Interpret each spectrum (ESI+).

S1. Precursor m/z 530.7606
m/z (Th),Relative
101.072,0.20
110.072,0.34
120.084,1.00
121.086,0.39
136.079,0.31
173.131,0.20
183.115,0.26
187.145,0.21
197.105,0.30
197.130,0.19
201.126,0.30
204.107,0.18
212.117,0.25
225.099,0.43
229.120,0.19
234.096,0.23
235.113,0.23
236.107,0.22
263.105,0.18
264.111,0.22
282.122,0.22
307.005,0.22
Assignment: Low-mass fragments fit 101.072 C4H9N2O+. Eluted at 223 s.

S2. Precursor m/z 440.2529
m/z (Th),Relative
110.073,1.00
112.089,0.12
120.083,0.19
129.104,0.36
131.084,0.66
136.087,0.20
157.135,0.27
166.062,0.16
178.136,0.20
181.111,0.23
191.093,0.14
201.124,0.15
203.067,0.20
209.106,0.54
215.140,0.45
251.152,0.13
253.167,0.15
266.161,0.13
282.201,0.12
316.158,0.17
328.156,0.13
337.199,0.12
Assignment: Candidate ion formulas, none certain: C25H34N3O4+ (96% of fragment height). Eluted at 226 s.

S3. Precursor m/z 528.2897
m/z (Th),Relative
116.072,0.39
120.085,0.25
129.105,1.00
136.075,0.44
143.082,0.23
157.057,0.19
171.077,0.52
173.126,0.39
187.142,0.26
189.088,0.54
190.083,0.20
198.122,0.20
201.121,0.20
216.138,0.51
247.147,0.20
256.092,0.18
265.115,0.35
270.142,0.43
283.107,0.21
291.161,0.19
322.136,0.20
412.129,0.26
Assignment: Low-mass fragments fit 116.072 C5H10NO2+. Eluted at 190 s.

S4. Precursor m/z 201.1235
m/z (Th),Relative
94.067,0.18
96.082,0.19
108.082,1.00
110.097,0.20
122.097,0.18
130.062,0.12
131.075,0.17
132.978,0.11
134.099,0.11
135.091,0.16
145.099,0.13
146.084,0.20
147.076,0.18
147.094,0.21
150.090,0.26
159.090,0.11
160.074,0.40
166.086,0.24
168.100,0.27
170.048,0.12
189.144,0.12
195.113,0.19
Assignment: Precursor loses H2O + NH3 to 166.086. Low-mass fragments fit 108.082 C7H10N+, 96.082 C6H10N+, 94.067 C6H8N+. Eluted at 211 s.

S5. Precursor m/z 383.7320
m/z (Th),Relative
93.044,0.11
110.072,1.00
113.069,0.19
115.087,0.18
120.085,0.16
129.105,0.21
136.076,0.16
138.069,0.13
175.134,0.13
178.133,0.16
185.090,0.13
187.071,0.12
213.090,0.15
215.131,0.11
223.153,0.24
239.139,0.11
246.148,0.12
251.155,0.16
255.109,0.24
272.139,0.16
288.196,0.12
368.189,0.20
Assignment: Low-mass fragments fit 129.105 C6H13N2O+, 115.087 C5H11N2O+. Eluted at 197 s.

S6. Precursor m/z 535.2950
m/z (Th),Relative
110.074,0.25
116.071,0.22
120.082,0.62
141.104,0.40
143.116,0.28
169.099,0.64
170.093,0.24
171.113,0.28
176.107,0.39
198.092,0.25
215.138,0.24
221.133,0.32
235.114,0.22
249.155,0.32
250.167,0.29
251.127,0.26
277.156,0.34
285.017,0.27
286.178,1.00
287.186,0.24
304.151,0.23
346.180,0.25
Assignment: Low-mass fragments fit 116.071 C5H10NO2+. Eluted at 216 s.

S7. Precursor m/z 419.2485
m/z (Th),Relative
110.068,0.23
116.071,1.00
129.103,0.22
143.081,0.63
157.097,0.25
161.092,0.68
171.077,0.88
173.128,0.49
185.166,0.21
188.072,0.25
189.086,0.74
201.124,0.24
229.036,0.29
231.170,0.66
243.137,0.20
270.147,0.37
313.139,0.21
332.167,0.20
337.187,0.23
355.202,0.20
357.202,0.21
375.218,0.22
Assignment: Ion C18H35N4O7+, likely [M+H]+ of C18H34N4O7; structure open. A better scan would help confirm this. Confidence 0.84. Eluted at 159 s.
Ranked candidates for C18H34N4O7 [M+H]+: 18% CC(C)CC(NC(=O)C(NC(=O)C(NC(=O)C(N)CO)C(C)O)C(C)C)C(=O)O | 3% CCC(C)C(NC(=O)C(NC(=O)C(NC(=O)C(N)CO)C(C)O)C(C)C)C(=O)O (in silico) | 79% none of these
Assigned peaks: 116.071 = C5H10NO2+ | 129.103 = C6H13N2O+ | 143.081 = C6H11N2O2+ | 157.097 = C7H13N2O2+ | 161.092 = C6H13N2O3+ | 171.077 = C7H11N2O3+ | 173.128 = C8H17N2O2+ | 185.166 = C10H21N2O+ | 188.072 = C11H10NO2+ | 189.086 = C7H13N2O4+ | 201.124 = C9H17N2O3+ | 231.170 = C11H23N2O3+ (C7H12N2O4 lost) | 337.187 = C16H25N4O4+ (C2H10O3 lost) | 355.202 = C16H27N4O5+ (C2H8O2 lost) | 357.202 = C17H29N2O6+ (CH6N2O lost) | 375.218 = C17H31N2O7+ (CH4N2 lost)

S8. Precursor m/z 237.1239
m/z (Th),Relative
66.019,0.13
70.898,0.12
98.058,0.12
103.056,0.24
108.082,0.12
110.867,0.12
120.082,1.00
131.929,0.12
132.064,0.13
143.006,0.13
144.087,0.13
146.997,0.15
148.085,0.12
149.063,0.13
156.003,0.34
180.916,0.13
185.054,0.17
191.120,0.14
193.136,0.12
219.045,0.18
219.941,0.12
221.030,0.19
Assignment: Tentative composition C12H17N2O3+. Much of the strong signal is not assigned to this ion. Eluted at 45 s.

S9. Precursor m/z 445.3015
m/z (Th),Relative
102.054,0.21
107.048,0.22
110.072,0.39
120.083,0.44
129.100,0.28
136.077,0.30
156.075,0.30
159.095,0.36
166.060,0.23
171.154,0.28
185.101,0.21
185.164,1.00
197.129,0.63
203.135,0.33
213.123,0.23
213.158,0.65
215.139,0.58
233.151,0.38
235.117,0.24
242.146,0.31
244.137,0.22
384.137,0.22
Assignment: Ion C21H41N4O6+, likely [M+H]+ of C21H40N4O6; structure open. A better scan would help confirm this. Confidence 0.92. Eluted at 198 s.
Assigned peaks: 110.072 = C5H8N3+ | 136.077 = C8H10NO+ | 185.164 = C10H21N2O+ | 197.129 = C10H17N2O2+ | 213.123 = C10H17N2O3+ | 215.139 = C10H19N2O3+ | 233.151 = C10H21N2O4+

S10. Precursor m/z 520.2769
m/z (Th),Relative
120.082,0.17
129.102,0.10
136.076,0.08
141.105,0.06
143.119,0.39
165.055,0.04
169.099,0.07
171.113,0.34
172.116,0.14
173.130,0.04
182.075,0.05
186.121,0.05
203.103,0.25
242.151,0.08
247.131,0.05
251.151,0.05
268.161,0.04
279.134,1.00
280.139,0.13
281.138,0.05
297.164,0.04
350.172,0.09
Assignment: Tentative composition C25H38N5O7+. Confidence 0.73. Eluted at 208 s.
Assigned peaks: 120.082 = C8H10N+ | 129.102 = C6H13N2O+ | 136.076 = C8H10NO+ | 143.119 = C7H15N2O+ | 165.055 = C9H9O3+ | 169.099 = C8H13N2O2+ | 171.113 = C8H15N2O2+ | 173.130 = C8H17N2O2+ | 203.103 = C8H15N2O4+ | 242.151 = C11H20N3O3+ | 279.134 = C14H19N2O4+

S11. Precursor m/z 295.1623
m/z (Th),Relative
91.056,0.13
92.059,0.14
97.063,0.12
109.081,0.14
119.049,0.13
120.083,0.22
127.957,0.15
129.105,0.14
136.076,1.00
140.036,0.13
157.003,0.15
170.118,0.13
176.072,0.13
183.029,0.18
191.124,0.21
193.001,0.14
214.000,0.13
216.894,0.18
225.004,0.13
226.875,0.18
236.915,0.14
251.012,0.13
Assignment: Composition C15H23N2O4+; not identified further. A better scan would help confirm this. Much of the strong signal is not assigned to this ion. Eluted at 134 s.

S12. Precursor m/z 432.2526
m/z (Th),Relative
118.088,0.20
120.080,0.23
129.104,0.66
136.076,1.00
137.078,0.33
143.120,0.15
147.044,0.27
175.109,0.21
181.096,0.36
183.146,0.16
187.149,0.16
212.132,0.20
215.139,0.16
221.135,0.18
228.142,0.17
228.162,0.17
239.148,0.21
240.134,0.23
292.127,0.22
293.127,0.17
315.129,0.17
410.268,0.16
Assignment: Low-mass fragments fit 143.120 C7H15N2O+, 118.088 C5H12NO2+. Candidate ion formulas, none certain: C20H38N3O5S+ (87% of fragment height). Eluted at 192 s.

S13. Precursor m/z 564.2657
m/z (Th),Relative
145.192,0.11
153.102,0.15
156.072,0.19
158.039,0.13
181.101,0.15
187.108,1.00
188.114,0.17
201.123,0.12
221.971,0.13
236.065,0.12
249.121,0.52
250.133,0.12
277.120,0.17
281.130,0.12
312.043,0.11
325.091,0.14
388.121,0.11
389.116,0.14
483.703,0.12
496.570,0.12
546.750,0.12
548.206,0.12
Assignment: Ion C26H38N5O9+, likely [M+H]+ of C26H37N5O9; structure open. Likely class: Polypeptides. A better scan would help confirm this. Confidence 0.90. Eluted at 172 s.
Ranked candidates for C26H37N5O9 [M+H]+: 16% CC(NC(=O)C1CCCN1C(=O)C(NC(=O)C(Cc1ccccc1)NC(=O)C(N)CCC(=O)O)C(C)O)C(=O)O (in silico) | 84% none of these
Assigned peaks: 153.102 = C8H13N2O+ | 181.101 = C14H13+ | 187.108 = C8H15N2O3+ | 188.114 = C6H14N5O2+ | 249.121 = C8H17N4O5+ | 325.091 = C15H17O8+ | 388.121 = C23H18NO5+ (C3H20N4O4 lost)

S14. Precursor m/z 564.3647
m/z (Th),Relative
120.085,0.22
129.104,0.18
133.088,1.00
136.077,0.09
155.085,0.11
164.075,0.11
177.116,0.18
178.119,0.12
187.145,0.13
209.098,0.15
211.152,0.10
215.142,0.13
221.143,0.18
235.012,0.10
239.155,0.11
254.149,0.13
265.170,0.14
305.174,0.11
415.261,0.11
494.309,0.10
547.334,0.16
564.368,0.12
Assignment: [M+NH4]+ of C24H50O13; best candidate, uncertain: dodecaethylene glycol, OCCOCCOCCOCCOCCOCCOCCOCCOCCOCCOCCOCCO. A better scan would help confirm this. Confidence 0.67. Eluted at 237 s.
Ranked candidates for C24H50O13 [M+NH4]+: 67% dodecaethylene glycol, OCCOCCOCCOCCOCCOCCOCCOCCOCCOCCOCCOCCO | 3% COC(COCCOCCOCCOCCOCCOCCOCCOCCOCCOCCO)OC | 3% OCCOCCOCCOCCOCCOCCCCOCCOCCOCCOCCOCCOO | 27% none of these
Assigned peaks: 133.088 = C6H13O3+ | 155.085 = C12H11+ | 209.098 = C15H13O+ | 215.142 = C15H19O+ | 305.174 = C18H25O4+ | 547.334 = C24H51O13+ (NH3 lost) | 564.368 = precursor

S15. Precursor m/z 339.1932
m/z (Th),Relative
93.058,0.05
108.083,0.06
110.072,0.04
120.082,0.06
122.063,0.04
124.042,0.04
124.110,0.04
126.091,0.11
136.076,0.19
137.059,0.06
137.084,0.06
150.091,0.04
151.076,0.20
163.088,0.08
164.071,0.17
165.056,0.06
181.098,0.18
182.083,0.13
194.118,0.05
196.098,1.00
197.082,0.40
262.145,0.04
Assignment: Candidate ion formulas, none certain: C17H27N2O5+ (93% of fragment height). Eluted at 220 s.

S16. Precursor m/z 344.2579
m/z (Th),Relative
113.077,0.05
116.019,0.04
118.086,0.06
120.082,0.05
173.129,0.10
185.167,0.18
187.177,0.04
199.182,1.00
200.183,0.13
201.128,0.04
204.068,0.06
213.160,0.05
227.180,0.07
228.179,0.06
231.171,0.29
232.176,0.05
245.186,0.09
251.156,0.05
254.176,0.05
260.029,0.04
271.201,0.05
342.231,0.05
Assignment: Tentative composition C17H34N3O4+. A better scan would help confirm this. Confidence 0.68. Eluted at 225 s.
Assigned peaks: 118.086 = C5H12NO2+ | 120.082 = C8H10N+ | 173.129 = C8H17N2O2+ (C9H17NO2 lost) | 185.167 = C10H21N2O+ (C7H13NO3 lost) | 199.182 = C11H23N2O+ (C6H11NO3 lost) | 201.128 = C14H17O+ (C3H17N3O3 lost) | 213.160 = C11H21N2O2+ (C6H13NO2 lost) | 231.171 = C11H23N2O3+ (C6H11NO lost) | 245.186 = C12H25N2O3+ (C5H9NO lost) | 254.176 = C14H24NO3+ (C3H10N2O lost) | 271.201 = C14H27N2O3+ (C3H7NO lost)

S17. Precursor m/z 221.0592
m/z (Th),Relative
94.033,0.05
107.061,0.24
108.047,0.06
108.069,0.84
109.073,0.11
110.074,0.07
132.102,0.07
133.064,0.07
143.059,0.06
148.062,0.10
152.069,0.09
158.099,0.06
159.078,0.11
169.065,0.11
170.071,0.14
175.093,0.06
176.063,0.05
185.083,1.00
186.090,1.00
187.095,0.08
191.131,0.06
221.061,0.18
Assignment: Ion C10H10ClN4+, likely [M+H]+ of C10H9ClN4; structure open. Confidence 0.76. Eluted at 33 s.
Ranked candidates for C10H9ClN4 [M+H]+: 22% 4-N-(6-chloropyridazin-3-yl)benzene-1,4-diamine, Nc1ccc(Nc2ccc(Cl)nn2)cc1 | 78% none of these
Assigned peaks: 107.061 = C6H7N2+ (C4H3ClN2 lost) | 170.071 = C10H8N3+ (H2ClN lost) | 185.083 = C10H9N4+ (HCl lost) | 221.061 = precursor

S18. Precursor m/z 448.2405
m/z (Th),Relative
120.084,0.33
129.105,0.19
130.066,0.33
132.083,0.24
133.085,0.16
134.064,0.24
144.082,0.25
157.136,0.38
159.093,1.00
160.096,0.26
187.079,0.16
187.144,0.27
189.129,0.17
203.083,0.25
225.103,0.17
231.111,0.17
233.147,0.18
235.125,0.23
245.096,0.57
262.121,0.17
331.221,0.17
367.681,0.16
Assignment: Not annotated. Eluted at 240 s.

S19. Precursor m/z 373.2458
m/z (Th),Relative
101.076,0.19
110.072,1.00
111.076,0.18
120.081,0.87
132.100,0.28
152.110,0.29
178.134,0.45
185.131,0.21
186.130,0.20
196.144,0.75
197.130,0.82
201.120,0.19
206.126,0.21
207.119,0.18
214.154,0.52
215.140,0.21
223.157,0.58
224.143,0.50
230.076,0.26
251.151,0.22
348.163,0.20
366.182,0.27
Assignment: Ion C17H33N4O5+, likely [M+H]+ of C17H32N4O5; structure open. A better scan would help confirm this. Confidence 0.81. Eluted at 207 s.
Assigned peaks: 110.072 = C5H8N3+ | 120.081 = C8H10N+ | 178.134 = C10H16N3+ (C7H17NO5 lost) | 186.130 = C13H16N+ (C4H17N3O5 lost) | 196.144 = C10H18N3O+ (C7H15NO4 lost) | 197.130 = C10H17N2O2+ (C7H16N2O3 lost) | 214.154 = C10H20N3O2+ (C7H13NO3 lost) | 215.140 = C10H19N2O3+ (C7H14N2O2 lost) | 224.143 = C16H18N+ (CH15N3O5 lost) | 230.076 = C8H12N3O5+ (C9H21N lost)

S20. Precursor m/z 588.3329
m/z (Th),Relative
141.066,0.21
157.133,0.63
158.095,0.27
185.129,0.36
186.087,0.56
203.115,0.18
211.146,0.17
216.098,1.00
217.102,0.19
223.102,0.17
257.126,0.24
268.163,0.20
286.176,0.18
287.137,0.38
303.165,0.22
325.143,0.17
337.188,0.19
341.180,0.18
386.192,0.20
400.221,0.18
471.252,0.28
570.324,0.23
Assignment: Ion C25H46N7O9+, likely [M+H]+ of C25H45N7O9; structure open. A better scan would help confirm this. Confidence 0.90. Eluted at 186 s.
Assigned peaks: 141.066 = C6H9N2O2+ | 185.129 = C9H17N2O2+ | 186.087 = C7H12N3O3+ | 203.115 = C7H15N4O3+ | 211.146 = C11H19N2O2+ | 268.163 = C8H22N5O5+ | 325.143 = C15H21N2O6+ | 471.252 = C20H35N6O7+ (C5H11NO2 lost) | 570.324 = C25H44N7O8+ (H2O lost)

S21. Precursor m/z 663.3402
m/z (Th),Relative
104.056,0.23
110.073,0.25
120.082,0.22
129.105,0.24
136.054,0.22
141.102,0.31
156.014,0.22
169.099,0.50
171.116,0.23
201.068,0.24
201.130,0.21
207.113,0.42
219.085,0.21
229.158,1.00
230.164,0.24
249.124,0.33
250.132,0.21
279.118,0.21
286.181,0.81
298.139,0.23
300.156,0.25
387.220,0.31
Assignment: Ion C31H47N6O10+, likely [M+H]+ of C31H46N6O10; structure open. A better scan would help confirm this. Confidence 0.70. Eluted at 232 s.
Ranked candidates for C31H46N6O10 [M+H]+: 12% CC(NC(=O)C1CCCN1C(=O)C(NC(=O)C(Cc1ccccc1)NC(=O)C(N)CCC(=O)O)C(C)O)C(=O)NC(C(=O)O)C(C)C (in silico) | 88% none of these
Assigned peaks: 120.082 = C8H10N+ | 129.105 = C6H13N2O+ | 141.102 = C7H13N2O+ | 156.014 = C2H6NO7+ | 169.099 = C8H13N2O2+ | 171.116 = C13H15+ | 201.068 = C11H9N2O2+ | 201.130 = C14H17O+ | 207.113 = C11H15N2O2+ | 249.124 = C13H17N2O3+ | 286.181 = C18H24NO2+

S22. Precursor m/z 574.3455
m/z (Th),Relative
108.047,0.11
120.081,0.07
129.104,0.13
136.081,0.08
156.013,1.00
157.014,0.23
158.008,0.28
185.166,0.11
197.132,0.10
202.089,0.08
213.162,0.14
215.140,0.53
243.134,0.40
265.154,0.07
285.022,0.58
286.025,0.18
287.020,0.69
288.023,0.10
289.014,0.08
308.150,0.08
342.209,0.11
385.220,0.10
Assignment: No confident match or formula. Eluted at 221 s.

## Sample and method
Organism or sample type: Homo sapiens
Instrument: maXis
Study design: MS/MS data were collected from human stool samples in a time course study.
Method: maXis instrument, MS/MS
Material: stool
Data set: Human Stool Study from Human Stool
